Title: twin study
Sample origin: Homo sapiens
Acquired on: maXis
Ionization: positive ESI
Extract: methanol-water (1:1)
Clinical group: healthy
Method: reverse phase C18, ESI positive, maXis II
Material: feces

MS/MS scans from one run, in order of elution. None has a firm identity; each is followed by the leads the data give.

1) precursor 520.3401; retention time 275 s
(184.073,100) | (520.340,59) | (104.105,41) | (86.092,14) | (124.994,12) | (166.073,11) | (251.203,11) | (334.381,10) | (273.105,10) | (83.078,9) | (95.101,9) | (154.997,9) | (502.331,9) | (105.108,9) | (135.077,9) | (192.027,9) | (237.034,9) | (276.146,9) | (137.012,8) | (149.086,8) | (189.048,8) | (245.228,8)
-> Tentatively the lipid LPC 18:2 (C26H50NO7P, [M+H]+). (p = 0.58)

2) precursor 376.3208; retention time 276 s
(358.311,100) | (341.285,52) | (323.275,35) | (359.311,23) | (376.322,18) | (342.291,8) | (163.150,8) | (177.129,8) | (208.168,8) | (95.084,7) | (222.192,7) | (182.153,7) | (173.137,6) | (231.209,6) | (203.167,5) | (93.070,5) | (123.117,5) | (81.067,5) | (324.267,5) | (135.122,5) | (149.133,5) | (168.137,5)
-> Ion formula C24H42NO2+; adduct and structure open. A better scan would help confirm this.

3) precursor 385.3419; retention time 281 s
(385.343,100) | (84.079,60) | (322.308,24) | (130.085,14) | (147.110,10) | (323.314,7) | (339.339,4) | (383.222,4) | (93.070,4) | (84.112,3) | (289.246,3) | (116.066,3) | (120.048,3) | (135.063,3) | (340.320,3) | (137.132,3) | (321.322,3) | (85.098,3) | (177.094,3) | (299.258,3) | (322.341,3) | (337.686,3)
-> Ion formula C22H45N2O3+; adduct and structure open. A better scan would help confirm this.

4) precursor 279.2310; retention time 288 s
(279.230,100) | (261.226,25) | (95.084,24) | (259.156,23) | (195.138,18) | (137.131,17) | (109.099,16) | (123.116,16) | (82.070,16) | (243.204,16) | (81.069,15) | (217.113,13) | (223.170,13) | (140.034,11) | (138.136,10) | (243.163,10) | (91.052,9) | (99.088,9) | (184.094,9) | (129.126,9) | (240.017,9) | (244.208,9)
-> Best ion formula, uncertain: C18H31O2+.

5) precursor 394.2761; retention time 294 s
(95.084,100) [C7H11+] | (81.068,65) [C6H9+] | (109.099,62) [C8H13+] | (149.133,54) | (163.150,53) | (217.196,52) [C13H29S+ loss of C10H11NO2] | (273.260,52) [C17H37S+ loss of C6H3NO2] | (121.099,49) [C9H13+] | (137.130,46) [C10H17+] | (135.112,35) | (93.070,34) [C7H9+] | (203.183,27) | (161.126,26) | (119.084,25) [C9H11+] | (191.180,20) | (164.152,19) | (357.273,19) | (175.148,19) [C13H19+] | (169.101,18) [C13H13+] | (123.117,18) [C9H15+] | (136.119,18) | (245.224,16) [C18H29+ loss of C5H11NO2S]
-> Best ion formula, uncertain: C23H40NO2S+. (p = 0.59).
Ranked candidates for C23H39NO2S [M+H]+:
- S-geranylgeranyl-cysteine, CC(C)=CCCC(C)=CCCC(C)=CCCC(C)=CCSCC(N)C(=O)O 0.39
- other 0.61

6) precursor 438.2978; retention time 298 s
(438.297,100) [C21H45NO6P+ precursor] | (266.284,38) [C18H36N+ loss of C3H9O6P] | (284.294,21) [C18H38NO+ loss of C3H7O5P] | (420.289,19) | (285.296,10) | (267.290,8) | (155.005,8) | (395.252,5) [C19H40O6P+ loss of C2H5N] | (85.085,5) | (364.273,5) | (337.271,4) [C21H37O3+ loss of H8NO3P] | (175.160,4) | (161.127,4) | (297.285,4) | (263.233,4) [C18H31O+ loss of C3H14NO5P] | (421.294,3) | (436.301,3) | (142.027,3) | (176.101,3) | (196.065,3) | (287.235,3) [C20H31O+ loss of CH14NO5P] | (357.262,3)
-> Best ion formula, uncertain: C21H45NO6P+. (p = 0.55)

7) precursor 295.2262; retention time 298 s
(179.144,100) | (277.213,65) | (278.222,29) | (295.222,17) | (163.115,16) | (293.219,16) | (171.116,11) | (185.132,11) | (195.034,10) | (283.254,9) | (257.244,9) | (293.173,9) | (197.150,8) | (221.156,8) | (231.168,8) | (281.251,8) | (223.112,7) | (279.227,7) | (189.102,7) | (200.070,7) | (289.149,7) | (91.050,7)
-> Ion formula C18H31O3+; adduct and structure open.

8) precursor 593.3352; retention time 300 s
(301.153,100) [C17H21N2O3+] | (180.100,30) [C10H14NO2+] | (302.158,18) | (303.166,12) | (305.187,7) [C22H25O+] | (241.134,5) [C15H17N2O+] | (213.141,4) | (273.167,3) | (590.391,3) | (126.089,3)
-> Likely formula C33H44N4O6 ([M+H]+, ion C33H45N4O6+). A better scan would help confirm this. (p = 0.78).
Ranked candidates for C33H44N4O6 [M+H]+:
- CCC1=C(C)C(Cc2[nH]c(Cc3[nH]c(CC4NC(=O)C(C)C4CC)c(C)c3CCC(=O)O)c(CCC(=O)O)c2C)=NC1=O 0.24
- CCC1=C(C)C(Cc2[nH]c(Cc3[nH]c(CC4NC(=O)C(CC)=C4C)c(C)c3CCC(=O)O)c(CCC(=O)O)c2C)NC1=O 0.04
- other 0.72

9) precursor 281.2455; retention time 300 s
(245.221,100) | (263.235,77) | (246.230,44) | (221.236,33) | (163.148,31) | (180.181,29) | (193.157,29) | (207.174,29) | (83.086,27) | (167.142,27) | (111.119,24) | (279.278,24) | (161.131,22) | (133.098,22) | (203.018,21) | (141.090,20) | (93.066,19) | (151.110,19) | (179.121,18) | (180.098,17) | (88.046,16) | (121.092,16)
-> Neutral losses: H2O to 263.235. Fragments with one fitting formula: 83.086 C6H11+. No confident formula. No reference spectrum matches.

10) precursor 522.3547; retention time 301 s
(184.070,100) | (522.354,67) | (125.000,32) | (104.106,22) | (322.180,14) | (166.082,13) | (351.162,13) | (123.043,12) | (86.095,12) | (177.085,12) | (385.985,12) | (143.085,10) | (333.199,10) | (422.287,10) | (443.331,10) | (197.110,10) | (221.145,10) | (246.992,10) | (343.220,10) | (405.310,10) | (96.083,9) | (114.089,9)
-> Ion formula C26H53NO7P+; adduct and structure open.

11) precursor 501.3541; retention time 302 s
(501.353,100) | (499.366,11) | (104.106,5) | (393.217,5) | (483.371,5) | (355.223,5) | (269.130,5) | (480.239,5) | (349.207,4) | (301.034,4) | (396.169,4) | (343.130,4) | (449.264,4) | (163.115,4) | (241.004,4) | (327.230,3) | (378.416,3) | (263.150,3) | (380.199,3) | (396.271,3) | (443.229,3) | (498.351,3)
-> Best ion formula, uncertain: C29H50NaO5+. This ion alone may not settle the call.

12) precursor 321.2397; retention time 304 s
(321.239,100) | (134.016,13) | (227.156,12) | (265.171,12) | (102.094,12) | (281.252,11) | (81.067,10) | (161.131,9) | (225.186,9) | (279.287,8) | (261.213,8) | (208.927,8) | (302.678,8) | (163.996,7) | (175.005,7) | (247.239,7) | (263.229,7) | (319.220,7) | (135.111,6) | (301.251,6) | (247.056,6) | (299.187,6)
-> Best ion formula, uncertain: C18H34NaO3+. A better scan would help confirm this.

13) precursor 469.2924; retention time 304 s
(155.010,100) [C3H8O5P+] | (98.982,73) [H4O4P+] | (229.044,31) [C6H14O7P+] | (327.289,15) [C20H39O3+ loss of C2H7O5P] | (173.020,12) [C3H10O6P+] | (221.225,6) [C16H29+] | (469.294,5) [C22H46O8P+ precursor] | (403.679,5) | (407.199,5) | (83.085,5) [C6H11+] | (109.097,5) | (75.041,4) | (81.067,4) | (425.388,4) | (156.009,4) | (430.338,4) | (291.109,4) | (97.096,4) | (125.125,4) | (296.296,3) | (313.168,3) | (125.093,3)
-> Tentatively the lipid LPG O-16:1 (C22H45O8P, [M+H]+). (p = 0.65)

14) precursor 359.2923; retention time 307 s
(359.293,100) [C24H39O2+ precursor] | (195.137,18) [C12H19O2+ loss of C12H20] | (341.281,17) [C24H37O+ loss of H2O] | (149.132,12) [C11H17+] | (135.115,10) [C10H15+] | (263.198,10) [C17H27O2+ loss of C7H12] | (95.082,9) | (249.182,9) [C16H25O2+ loss of C8H14] | (121.100,8) [C9H13+] | (163.146,8) [C12H19+ loss of C12H20O2] | (177.162,7) [C13H21+ loss of C11H18O2] | (209.150,7) | (323.270,7) [C24H35+ loss of 2 H2O] | (109.101,5) [C8H13+] | (223.166,5) [C14H23O2+ loss of C10H16] | (181.119,5) | (217.192,5) [C16H25+ loss of C8H14O2] | (107.085,5) [C8H11+] | (123.114,5) | (235.170,5) | (81.068,4) [C6H9+] | (191.179,4) [C14H23+ loss of C10H16O2]
-> Tentatively Lithocholic acid, CC(CCC(=O)O)C1CCC2C3CCC4CC(O)CCC4(C)C3CCC12C (C24H40O3, [M+H-H2O]+). Class: Steroids and steroid derivatives. (p = 0.52).
Ranked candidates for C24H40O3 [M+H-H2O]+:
- Lithocholic acid, CC(CCC(=O)O)C1CCC2C3CCC4CC(O)CCC4(C)C3CCC12C 0.52
- CC(CCC(=O)O)C1CCC2C3CCC4(O)CCCCC4(C)C3CCC12C 0.04
- CC(CCC(=O)O)C1CCC2C3CCC4CCCC(O)C4(C)C3CCC12C 0.04
- other 0.40

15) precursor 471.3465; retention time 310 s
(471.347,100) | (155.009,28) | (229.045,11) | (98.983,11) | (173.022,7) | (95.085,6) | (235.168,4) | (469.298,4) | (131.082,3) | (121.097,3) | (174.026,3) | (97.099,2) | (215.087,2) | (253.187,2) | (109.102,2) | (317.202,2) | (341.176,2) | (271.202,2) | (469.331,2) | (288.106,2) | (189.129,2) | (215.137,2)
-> Ion formula C30H47O4+; adduct and structure open. A better scan would help confirm this.

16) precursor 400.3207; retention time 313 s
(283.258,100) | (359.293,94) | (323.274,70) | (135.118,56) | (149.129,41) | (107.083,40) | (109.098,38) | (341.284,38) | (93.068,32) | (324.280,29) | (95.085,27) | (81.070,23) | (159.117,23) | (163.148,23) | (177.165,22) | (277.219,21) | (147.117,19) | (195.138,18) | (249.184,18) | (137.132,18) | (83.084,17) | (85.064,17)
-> Ion formula C26H42NO2+; adduct and structure open. A better scan would help confirm this.

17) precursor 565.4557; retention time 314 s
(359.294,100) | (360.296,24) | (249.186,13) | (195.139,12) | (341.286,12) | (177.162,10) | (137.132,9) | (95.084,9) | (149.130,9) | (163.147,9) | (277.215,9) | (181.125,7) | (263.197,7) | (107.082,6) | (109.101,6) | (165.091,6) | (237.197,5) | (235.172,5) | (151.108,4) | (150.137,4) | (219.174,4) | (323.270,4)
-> Fragments with one fitting formula: 163.147 C12H19+, 137.132 C10H17+, 109.101 C8H13+. No confident formula. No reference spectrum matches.

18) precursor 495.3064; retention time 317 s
(155.010,100) [C3H8O5P+] | (229.048,36) | (98.983,31) [H4O4P+] | (173.019,25) [C3H10O6P+] | (124.037,15) | (97.100,7) [C7H13+] | (135.111,6) | (95.082,5) | (247.055,4) [C6H16O8P+] | (492.788,4) | (156.013,4) | (493.282,4) | (124.999,4) | (125.130,4) | (492.286,3)
-> Likely the lipid LPG O-18:2 (C24H47O8P, [M+H]+). (p = 0.70)

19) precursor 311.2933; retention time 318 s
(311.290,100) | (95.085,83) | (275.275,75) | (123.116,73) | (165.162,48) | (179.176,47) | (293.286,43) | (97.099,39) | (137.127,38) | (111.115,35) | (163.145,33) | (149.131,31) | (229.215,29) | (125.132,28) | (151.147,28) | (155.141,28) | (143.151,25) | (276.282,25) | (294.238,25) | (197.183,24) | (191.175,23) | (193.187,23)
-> Ion formula C20H39O2+; adduct and structure open.

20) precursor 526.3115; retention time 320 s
(341.305,100) [C21H41O3+ loss of C3H8NO6P] | (88.038,43) [C3H6NO2+] | (421.269,19) [C21H42O6P+ loss of C3H7NO3] | (173.018,16) [C3H10O6P+] | (98.982,15) | (267.268,15) [C18H35O+] | (210.106,11) | (106.049,11) [C3H8NO3+] | (291.229,8) | (354.304,8) | (156.102,8) | (280.303,7) | (155.006,7) | (338.666,7) | (240.058,7) | (526.315,7) [C24H49NO9P+ precursor] | (165.085,6) | (218.164,6) | (365.317,6) [C20H46O3P+ loss of C4H3NO6] | (87.037,6) | (89.052,6) | (207.051,6)
-> Tentatively the lipid LPS 18:0 (C24H48NO9P, [M+H]+). (p = 0.61)

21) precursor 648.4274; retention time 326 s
(595.378,100) [C33H55O9+ loss of 2 H2O + NH3] | (103.037,63) [C4H7O3+] | (648.432,48) [C33H62NO11+ precursor] | (567.273,19) | (175.095,16) [C8H15O4+] | (596.388,15) | (213.073,14) [C10H13O5+] | (247.208,14) | (87.043,14) [C4H7O2+] | (219.122,11) [C10H19O5+] | (291.231,11) [C19H31O2+] | (631.404,10) [C33H59O11+ loss of NH3] | (141.016,10) [C6H5O4+] | (133.080,10) | (147.073,10) | (131.072,8) | (135.081,8) [C9H11O+] | (335.250,8) | (121.061,7) | (185.040,7) | (292.228,7) | (169.084,6) [C9H13O3+]
-> Best ion formula, uncertain: C33H62NO11+. This ion alone may not settle the call. (p = 0.73)

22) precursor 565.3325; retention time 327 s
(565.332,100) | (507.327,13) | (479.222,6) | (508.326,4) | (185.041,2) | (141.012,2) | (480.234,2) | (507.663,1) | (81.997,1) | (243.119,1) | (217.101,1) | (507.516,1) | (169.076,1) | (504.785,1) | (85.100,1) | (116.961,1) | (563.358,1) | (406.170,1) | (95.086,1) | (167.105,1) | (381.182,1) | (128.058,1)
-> Fragments with one fitting formula: 95.086 C7H11+, 85.100 C6H13+. No confident formula. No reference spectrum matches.
